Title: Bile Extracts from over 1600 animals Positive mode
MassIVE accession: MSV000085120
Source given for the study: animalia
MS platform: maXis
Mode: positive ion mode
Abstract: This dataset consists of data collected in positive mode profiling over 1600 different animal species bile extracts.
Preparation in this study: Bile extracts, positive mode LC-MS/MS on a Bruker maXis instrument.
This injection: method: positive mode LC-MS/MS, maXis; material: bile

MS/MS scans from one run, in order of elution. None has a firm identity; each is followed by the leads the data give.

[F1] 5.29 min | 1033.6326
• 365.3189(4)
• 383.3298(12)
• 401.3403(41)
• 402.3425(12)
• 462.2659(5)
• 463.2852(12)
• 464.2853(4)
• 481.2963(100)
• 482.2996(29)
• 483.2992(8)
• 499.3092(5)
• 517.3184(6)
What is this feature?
Tentative composition C54H97O14S2+. Class: Steroids and steroid derivatives.
Fragment ions: 463.2852: C30H39O4+; 401.3403: C27H45O2+; 383.3298: C27H43O+; 365.3189: C27H41+

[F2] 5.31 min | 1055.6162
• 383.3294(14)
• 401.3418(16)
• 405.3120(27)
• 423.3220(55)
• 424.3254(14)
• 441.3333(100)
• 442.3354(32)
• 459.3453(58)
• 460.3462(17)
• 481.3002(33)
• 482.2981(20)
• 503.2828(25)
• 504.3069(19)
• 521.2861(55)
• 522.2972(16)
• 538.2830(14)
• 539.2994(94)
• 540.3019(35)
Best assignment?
Tentative composition C54H96NaO14S2+.
Fragment ions: 441.3333: C27H46NaO3+; 423.3220: C27H44NaO2+; 405.3120: C27H42NaO+; 401.3418: C27H45O2+

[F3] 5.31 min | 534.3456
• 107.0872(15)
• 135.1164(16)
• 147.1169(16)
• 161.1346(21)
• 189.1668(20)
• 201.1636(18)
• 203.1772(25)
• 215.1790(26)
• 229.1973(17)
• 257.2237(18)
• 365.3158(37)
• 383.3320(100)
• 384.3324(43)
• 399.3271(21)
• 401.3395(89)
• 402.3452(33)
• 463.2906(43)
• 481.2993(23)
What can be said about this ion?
Ion C27H52NO7S+, likely [M+NH4]+ of C27H48O7S; structure open.

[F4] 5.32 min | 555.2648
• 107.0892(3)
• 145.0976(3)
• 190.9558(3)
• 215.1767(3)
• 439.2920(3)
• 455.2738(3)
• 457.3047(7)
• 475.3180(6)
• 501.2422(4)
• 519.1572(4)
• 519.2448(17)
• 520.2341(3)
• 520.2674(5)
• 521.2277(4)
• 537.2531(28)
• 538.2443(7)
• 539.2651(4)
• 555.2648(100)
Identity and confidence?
Neutral losses: 2 H2O to 519.2448. By mass alone: 145.0976 C6H13N2O2+. Formula: undetermined. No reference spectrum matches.

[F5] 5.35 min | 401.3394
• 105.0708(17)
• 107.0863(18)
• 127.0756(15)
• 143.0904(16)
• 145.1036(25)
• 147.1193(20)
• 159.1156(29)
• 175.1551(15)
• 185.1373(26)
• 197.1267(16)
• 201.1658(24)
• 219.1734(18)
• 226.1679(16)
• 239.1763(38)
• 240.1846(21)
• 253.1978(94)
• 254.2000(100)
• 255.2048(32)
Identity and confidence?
Tentative composition C27H45O2+. This scan alone may not settle the call. Much of the strong signal is not assigned to this ion.

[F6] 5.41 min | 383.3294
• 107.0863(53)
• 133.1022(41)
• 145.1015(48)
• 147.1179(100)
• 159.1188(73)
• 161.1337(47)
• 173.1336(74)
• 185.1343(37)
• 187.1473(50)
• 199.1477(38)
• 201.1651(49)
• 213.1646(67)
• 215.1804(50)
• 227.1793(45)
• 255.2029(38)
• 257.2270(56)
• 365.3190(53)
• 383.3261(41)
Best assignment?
The ion is C27H43O+. Class: Steroids and steroid derivatives.
Fragment ions: 365.3190: C27H41+ (loss of H2O); 257.2270: C19H29+; 227.1793: C17H23+; 215.1804: C16H23+; 213.1646: C16H21+; 199.1477: C15H19+; 187.1473: C14H19+; 145.1015: C11H13+; 133.1022: C10H13+; 107.0863: C8H11+

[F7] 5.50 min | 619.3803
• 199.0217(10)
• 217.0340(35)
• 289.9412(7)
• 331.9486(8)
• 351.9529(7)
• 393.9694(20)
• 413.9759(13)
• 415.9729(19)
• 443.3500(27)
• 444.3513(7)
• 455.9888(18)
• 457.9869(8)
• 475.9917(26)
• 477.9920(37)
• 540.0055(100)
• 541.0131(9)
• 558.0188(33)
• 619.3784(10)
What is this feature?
Tentative composition C35H55O9+. This scan alone may not settle the call. Much of the strong signal is not assigned to this ion.

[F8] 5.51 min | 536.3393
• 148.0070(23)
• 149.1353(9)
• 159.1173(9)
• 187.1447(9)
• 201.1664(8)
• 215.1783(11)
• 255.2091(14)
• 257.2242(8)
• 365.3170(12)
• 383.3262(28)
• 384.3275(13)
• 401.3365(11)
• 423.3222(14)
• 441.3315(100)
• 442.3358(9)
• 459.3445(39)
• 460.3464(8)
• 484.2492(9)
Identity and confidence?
By mass alone: 159.1173 C12H15+. Formula: undetermined. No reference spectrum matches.

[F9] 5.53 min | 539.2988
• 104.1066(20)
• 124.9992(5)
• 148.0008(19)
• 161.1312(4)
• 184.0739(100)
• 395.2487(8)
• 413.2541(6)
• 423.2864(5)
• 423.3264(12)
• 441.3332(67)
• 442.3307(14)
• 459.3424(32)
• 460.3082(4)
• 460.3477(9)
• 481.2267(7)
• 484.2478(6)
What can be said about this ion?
Neutral losses: SO3 to 459.3424. By mass alone: 104.1066 C5H14NO+. Often a marker: 104.1066 (choline); isomers are possible. Formula: undetermined. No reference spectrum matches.

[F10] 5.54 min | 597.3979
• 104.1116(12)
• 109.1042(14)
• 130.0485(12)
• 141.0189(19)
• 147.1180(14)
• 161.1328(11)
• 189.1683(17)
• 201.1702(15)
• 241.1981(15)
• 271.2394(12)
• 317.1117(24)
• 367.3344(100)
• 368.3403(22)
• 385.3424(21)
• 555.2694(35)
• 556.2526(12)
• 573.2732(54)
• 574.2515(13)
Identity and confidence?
Tentative composition C33H57O9+. Much of the strong signal is not assigned to this ion.

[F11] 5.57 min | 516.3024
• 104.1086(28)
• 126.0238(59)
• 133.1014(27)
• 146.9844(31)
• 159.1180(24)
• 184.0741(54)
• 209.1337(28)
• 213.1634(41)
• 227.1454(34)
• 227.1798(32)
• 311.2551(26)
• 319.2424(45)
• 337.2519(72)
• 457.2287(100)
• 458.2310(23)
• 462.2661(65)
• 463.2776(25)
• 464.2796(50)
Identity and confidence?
Neutral losses: C3H9N to 457.2287. By mass alone: 133.1014 C10H13+. Formula: undetermined. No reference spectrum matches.

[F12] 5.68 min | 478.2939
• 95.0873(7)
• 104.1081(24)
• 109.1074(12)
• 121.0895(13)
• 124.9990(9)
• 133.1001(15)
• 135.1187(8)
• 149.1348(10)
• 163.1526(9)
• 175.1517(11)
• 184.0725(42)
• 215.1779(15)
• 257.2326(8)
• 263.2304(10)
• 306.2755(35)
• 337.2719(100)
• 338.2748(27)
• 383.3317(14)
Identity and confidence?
Tentative composition C23H45NO7P+.

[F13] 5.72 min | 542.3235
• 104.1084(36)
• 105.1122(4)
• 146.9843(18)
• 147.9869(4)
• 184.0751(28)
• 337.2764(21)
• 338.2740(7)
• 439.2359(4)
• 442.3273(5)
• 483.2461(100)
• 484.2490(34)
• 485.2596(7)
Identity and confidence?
The ion is C26H50NNaO7P+.

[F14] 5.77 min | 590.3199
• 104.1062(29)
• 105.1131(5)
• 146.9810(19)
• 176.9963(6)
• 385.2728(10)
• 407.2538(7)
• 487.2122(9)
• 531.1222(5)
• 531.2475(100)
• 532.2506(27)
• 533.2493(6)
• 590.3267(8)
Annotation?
A weak lead: LPC 22:6, C30H50NO7P, [M+Na]+.
Fragment ions: 590.3267: C30H50NNaO7P+ precursor; 531.2475: C27H41NaO7P+ (loss of C3H9N); 407.2538: C18H41NaO6P+; 146.9810: C2H5NaO4P+; 104.1062: C5H14NO+

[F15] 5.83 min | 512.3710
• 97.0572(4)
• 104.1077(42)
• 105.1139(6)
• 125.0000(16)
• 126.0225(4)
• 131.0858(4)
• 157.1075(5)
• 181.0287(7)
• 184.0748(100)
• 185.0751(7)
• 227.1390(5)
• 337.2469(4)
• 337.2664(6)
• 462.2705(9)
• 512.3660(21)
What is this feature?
Ion C25H55NO7P+, likely [M+H]+ of C25H54NO7P; structure open.

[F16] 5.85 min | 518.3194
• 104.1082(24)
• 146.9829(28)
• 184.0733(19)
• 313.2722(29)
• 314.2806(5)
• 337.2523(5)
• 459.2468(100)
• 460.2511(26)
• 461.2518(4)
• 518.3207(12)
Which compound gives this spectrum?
A weak lead: LPC 16:0, C24H50NO7P, [M+Na]+. This scan alone may not settle the call.
Fragment ions: 518.3207: C24H50NNaO7P+ precursor; 459.2468: C21H41NaO7P+ (loss of C3H9N)

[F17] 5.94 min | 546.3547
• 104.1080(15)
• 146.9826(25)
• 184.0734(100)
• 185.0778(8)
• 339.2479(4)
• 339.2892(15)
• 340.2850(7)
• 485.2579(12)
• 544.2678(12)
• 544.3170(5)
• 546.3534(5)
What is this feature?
Ion C28H53NO7P+, likely [M+H]+ of C28H52NO7P; structure open. Class: Glycerophospholipids.
Fragment ions: 546.3534: C28H53NO7P+ precursor; 340.2850: C20H38NO3+; 339.2892: C21H39O3+; 184.0734: C5H15NO4P+; 104.1080: C5H14NO+

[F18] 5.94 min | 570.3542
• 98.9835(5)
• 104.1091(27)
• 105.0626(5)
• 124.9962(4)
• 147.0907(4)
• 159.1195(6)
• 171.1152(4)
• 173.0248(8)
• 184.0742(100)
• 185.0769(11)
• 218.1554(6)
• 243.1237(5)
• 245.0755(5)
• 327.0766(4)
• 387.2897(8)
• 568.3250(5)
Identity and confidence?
Probably LPC 22:5, C30H52NO7P, as [M+H]+.
Fragment ions: 387.2897: C25H39O3+; 184.0742: C5H15NO4P+; 98.9835: H4O4P+

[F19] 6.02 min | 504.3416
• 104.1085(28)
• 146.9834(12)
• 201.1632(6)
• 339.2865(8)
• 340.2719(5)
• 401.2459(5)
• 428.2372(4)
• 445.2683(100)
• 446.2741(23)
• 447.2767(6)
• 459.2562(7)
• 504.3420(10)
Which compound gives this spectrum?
A weak lead: LPC O-16:0, C24H52NO6P, [M+Na]+.
Fragment ions: 504.3420: C24H52NNaO6P+ precursor; 445.2683: C21H43NaO6P+ (loss of C3H9N); 339.2865: C19H40NaO3+; 201.1632: C15H21+; 146.9834: C4H4O4P+

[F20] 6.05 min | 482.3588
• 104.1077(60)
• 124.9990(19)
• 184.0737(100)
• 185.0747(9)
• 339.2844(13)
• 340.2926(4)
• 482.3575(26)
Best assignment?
Ion C24H53NO6P+, likely [M+H]+ of C24H52NO6P; structure open. This scan alone may not settle the call.
Fragment ions: 482.3575: C24H53NO6P+ precursor; 184.0737: C5H15NO4P+; 124.9990: C2H6O4P+; 104.1077: C5H14NO+

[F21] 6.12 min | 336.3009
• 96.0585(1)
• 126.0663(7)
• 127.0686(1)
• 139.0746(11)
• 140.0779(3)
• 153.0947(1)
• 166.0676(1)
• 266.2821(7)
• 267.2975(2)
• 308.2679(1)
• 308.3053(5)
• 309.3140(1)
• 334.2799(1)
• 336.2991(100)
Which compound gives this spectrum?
Tentative composition C20H38N3O+. This scan alone may not settle the call.
Fragment ions: 336.2991: C20H38N3O+ precursor; 308.3053: C19H38N3+ (loss of CO); 139.0746: C6H9N3O+•; 126.0663: C5H8N3O+

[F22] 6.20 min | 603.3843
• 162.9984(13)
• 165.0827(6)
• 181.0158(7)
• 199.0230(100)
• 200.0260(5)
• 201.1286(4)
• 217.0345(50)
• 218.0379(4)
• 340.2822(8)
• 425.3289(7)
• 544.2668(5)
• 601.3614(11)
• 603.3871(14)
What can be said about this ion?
Tentative composition C33H56NaO8+.
Fragment ions: 603.3871: C33H56NaO8+ precursor; 217.0345: C8H9O7+; 199.0230: C8H7O6+

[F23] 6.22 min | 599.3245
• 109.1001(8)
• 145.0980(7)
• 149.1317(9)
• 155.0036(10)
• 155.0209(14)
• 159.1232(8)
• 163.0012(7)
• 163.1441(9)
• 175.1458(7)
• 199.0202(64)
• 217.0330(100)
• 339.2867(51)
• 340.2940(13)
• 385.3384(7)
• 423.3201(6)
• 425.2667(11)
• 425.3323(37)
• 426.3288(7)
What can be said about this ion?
By mass alone: 163.1441 C7H19N2O2+. Formula: undetermined. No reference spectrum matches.

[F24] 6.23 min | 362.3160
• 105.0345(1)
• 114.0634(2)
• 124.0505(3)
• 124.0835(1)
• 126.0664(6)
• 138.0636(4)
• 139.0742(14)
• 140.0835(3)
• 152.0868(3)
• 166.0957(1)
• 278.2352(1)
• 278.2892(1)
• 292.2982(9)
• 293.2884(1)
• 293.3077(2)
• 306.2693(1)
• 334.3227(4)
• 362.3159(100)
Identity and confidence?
Neutral losses: CO to 334.3227. By mass alone: 126.0664 C5H8N3O+, 124.0505 C5H6N3O+. Formula: undetermined. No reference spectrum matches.

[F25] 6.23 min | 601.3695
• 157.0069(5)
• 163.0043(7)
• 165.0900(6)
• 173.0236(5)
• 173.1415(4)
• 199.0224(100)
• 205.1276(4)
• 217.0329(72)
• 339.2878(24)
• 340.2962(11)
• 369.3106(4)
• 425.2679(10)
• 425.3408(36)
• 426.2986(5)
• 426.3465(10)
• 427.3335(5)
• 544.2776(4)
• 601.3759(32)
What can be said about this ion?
Ion C33H54NaO8+, likely [M+Na]+ of C33H54O8; structure open.
